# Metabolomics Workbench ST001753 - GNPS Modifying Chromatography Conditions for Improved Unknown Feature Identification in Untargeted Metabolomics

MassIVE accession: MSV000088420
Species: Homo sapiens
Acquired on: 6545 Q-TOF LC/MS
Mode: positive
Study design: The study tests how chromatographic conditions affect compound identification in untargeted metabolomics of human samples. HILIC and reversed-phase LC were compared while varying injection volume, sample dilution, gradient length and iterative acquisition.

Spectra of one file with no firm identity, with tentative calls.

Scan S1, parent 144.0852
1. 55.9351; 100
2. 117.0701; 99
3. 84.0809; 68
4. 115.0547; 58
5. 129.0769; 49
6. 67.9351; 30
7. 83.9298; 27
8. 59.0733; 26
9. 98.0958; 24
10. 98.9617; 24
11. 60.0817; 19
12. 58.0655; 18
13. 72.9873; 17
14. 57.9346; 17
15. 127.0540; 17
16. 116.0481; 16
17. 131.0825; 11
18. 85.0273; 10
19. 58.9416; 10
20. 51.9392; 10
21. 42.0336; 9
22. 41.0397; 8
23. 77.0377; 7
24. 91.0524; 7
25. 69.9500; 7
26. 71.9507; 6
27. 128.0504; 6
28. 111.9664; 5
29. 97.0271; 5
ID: By mass alone: 98.0958 C6H12N+, 84.0809 C5H10N+, 58.0655 C3H8N+, 42.0336 C2H4N+. Commonly read as 84.0809 (lysine or pipecolate immonium), though other structures fit. No confident formula. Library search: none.

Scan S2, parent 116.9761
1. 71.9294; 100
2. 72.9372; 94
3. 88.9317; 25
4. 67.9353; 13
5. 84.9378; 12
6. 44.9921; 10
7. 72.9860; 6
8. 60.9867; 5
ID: Likely inorganic or metal-containing ion. Confidence 0.80.

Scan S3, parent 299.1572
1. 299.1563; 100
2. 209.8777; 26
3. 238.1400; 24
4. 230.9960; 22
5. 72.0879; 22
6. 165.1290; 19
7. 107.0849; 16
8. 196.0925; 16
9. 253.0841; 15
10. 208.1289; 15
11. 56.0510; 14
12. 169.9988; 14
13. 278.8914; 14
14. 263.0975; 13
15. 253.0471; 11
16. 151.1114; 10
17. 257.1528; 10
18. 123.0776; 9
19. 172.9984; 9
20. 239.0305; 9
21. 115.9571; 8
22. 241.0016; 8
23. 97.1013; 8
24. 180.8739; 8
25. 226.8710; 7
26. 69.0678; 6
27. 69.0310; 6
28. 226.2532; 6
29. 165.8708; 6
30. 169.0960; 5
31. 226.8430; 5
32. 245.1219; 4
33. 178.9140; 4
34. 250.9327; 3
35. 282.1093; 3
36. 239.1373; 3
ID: By mass alone: 107.0849 C8H11+, 97.1013 C7H13+. No confident formula. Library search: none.

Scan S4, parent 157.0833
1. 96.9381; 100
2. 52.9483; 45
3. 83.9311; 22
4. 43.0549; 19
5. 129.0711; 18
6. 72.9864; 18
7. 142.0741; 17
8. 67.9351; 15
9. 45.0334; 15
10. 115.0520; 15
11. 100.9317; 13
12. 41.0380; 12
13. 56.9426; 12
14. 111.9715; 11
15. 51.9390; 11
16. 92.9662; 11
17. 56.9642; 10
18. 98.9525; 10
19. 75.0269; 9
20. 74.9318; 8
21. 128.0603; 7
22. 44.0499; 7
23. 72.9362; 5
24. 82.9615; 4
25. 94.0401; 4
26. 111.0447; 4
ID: By mass alone: 45.0334 C2H5O+. No confident formula. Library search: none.

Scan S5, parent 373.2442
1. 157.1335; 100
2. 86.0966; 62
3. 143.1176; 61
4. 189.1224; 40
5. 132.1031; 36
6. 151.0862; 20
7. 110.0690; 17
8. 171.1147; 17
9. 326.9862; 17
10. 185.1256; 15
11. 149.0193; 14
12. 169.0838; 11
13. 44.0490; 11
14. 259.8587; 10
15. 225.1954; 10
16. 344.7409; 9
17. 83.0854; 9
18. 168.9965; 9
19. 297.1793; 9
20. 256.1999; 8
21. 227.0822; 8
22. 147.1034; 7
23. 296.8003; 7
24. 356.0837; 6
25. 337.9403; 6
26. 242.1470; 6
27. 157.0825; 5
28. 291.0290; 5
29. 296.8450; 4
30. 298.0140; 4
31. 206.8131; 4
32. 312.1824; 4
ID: C17H33N4O5+; most likely C17H32N4O5 as [M+H]+. No structure assigned. Confidence 0.78.
Assigned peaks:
  m/z 44.0490 C2H6N+
  m/z 83.0854 C6H11+
  m/z 86.0966 C5H12N+
  m/z 143.1176 C7H15N2O+
  m/z 149.0193 C3H5N2O5+
  m/z 151.0862 C8H11N2O+
  m/z 157.1335 C8H17N2O+
  m/z 169.0838 C7H11N3O2+•
  m/z 189.1224 C8H17N2O3+
  m/z 225.1954 C13H25N2O+
  m/z 297.1793 C15H25N2O4+ (C2H8N2O lost)

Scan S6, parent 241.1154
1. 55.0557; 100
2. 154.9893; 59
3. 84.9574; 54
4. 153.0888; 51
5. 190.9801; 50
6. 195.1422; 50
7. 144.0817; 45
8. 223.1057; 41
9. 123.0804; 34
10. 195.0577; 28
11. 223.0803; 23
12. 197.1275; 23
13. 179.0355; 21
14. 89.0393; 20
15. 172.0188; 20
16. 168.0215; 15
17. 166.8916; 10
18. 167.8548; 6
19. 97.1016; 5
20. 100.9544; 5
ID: No confident formula. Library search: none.

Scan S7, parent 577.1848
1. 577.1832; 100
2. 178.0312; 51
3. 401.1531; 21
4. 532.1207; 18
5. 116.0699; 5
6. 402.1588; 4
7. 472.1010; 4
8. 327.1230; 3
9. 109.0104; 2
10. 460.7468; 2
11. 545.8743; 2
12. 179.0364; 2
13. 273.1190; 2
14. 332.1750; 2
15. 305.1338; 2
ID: Precursor loses C6H8O6 to 401.1531. By mass alone: 116.0699 C5H10NO2+. No confident formula. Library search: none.

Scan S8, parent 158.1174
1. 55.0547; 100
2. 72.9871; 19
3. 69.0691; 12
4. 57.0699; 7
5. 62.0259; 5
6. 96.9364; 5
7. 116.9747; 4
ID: Ion formula probably C8H16NO2+. Confidence 0.76.
Assigned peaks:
  m/z 55.0547 C4H7+
  m/z 57.0699 C4H9+
  m/z 69.0691 C5H9+ (C3H7NO2 lost)

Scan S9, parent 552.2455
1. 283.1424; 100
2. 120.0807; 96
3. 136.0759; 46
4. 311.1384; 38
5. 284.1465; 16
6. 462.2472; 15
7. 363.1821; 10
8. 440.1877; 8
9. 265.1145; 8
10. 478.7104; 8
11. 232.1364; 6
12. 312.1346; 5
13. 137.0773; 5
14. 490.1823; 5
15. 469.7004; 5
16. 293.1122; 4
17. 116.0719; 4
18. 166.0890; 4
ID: Ion formula probably C28H34N5O7+. Confidence 0.55.
Assigned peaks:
  m/z 120.0807 C8H10N+
  m/z 136.0759 C8H10NO+
  m/z 265.1145 C8H17N4O6+
  m/z 293.1122 C14H17N2O5+
  m/z 311.1384 C18H19N2O3+
  m/z 462.2472 C26H32N5O3+ (C2H2O4 lost)
Possible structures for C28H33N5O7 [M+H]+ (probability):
  NC(Cc1ccc(O)cc1)C(=O)NC1CC=CCC(C(=O)O)NC(=O)C(Cc2ccccc2)NC(=O)CNC1=O 22%
  not listed 78%

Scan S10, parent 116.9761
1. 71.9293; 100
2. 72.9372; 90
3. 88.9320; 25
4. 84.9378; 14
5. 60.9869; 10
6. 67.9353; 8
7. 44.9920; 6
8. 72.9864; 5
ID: Likely inorganic or metal-containing ion. Confidence 0.80.

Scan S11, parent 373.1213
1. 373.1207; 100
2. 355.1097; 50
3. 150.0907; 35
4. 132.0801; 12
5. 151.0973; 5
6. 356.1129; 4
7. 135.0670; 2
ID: Likely Hydroxypioglitazone, CC(O)c1ccc(CCOc2ccc(CC3SC(=O)NC3=O)cc2)nc1 (C19H20N2O4S, [M+H]+). Likely class: Phenol ethers. Confidence 0.84.
Assigned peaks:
  m/z 132.0801 C9H10N+
  m/z 150.0907 C9H12NO+ from *CCc1ccc(C(C)O)cn1
  m/z 355.1097 C19H19N2O3S+ (H2O lost)
  m/z 373.1207 C19H21N2O4S+ precursor
Possible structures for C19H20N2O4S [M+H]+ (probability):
  Hydroxypioglitazone, CC(O)c1ccc(CCOc2ccc(CC3SC(=O)NC3=O)cc2)nc1 84%
  CCc1ccc(C(O)COc2ccc(CC3SC(=O)NC3=O)cc2)nc1 6%
  not listed 10%

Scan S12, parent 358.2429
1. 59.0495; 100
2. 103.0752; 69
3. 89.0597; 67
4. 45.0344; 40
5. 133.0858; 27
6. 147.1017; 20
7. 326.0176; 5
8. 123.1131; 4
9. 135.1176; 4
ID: Likely COCCOCCOCCOCCOCCOCCOCCO (C15H32O8, [M+NH4]+). Likely class: Organooxygen compounds. Confidence 0.75.
Assigned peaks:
  m/z 59.0495 C3H7O+
  m/z 89.0597 C4H9O2+
  m/z 103.0752 C5H11O2+ from *CCOCCOC
  m/z 133.0858 C6H13O3+
  m/z 147.1017 C7H15O3+ from *CCOCCOCCOC
Possible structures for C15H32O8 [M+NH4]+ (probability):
  COCCOCCOCCOCCOCCOCCOCCO 75%
  not listed 25%

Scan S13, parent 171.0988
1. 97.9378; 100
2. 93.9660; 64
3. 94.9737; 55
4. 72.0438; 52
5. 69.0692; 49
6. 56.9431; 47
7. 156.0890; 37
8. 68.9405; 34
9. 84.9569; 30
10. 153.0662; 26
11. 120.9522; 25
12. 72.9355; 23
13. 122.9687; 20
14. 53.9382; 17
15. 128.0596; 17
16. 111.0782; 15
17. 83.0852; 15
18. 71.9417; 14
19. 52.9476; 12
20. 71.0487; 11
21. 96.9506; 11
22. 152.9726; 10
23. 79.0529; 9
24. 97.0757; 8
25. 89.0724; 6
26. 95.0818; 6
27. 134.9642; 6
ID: Precursor loses C2H4O2 to 111.0782. By mass alone: 97.0757 C5H9N2+. No confident formula. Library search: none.

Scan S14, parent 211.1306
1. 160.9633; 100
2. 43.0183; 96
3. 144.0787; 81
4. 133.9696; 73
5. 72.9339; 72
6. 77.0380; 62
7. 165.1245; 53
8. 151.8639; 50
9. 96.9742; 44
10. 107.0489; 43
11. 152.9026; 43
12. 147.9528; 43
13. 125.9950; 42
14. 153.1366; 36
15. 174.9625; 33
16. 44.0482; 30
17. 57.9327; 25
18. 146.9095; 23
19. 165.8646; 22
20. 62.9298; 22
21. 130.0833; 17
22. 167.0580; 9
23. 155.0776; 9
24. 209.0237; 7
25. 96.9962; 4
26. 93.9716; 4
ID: Precursor loses CH2O2 to 165.1245. By mass alone: 107.0489 C7H7O+, 77.0380 C6H5+, 43.0183 C2H3O+. No confident formula. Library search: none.

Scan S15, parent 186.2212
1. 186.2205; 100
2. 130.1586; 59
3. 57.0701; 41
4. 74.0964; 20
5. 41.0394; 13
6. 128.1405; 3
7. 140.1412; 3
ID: Ion formula probably C12H28N+. The call may need more than this one scan. Confidence 0.83.
Assigned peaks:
  m/z 41.0394 C3H5+
  m/z 57.0701 C4H9+
  m/z 74.0964 C4H12N+
  m/z 130.1586 C8H20N+ (C4H8 lost)
  m/z 186.2205 C12H28N+ precursor

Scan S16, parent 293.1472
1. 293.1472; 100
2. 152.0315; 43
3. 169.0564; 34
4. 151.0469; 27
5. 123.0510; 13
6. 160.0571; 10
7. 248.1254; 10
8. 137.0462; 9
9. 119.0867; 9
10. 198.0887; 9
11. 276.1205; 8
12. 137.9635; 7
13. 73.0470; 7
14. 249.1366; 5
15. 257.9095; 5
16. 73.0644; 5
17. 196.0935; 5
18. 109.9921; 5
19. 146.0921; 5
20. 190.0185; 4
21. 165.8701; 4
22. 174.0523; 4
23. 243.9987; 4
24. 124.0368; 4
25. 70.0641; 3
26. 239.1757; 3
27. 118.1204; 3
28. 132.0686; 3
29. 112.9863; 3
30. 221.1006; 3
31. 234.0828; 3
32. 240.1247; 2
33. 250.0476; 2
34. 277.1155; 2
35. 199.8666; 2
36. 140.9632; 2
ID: C13H22N2NaO4+; most likely C13H22N2O4 as [M+Na]+. No structure assigned. Likely class: Carboxylic acids and derivatives. Confidence 0.78.
Assigned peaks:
  m/z 70.0641 C4H8N+
  m/z 73.0644 C4H9O+
  m/z 112.9863 C4HO4+
  m/z 124.0368 C4H7NNaO2+
  m/z 137.0462 C7H7NO2+•
  m/z 151.0469 C5H8N2NaO2+
  m/z 152.0315 C5H7NNaO3+
  m/z 160.0571 C4H11NNaO4+
  m/z 174.0523 C8H9NNaO2+
  m/z 196.0935 C8H15NNaO3+ (C5H7NO lost)
  m/z 248.1254 C12H19NNaO3+ (CH3NO lost)
  m/z 276.1205 C13H19NNaO4+ (NH3 lost)
  m/z 277.1155 C12H18N2NaO4+ (CH4 lost)
  m/z 293.1472 C13H22N2NaO4+ precursor
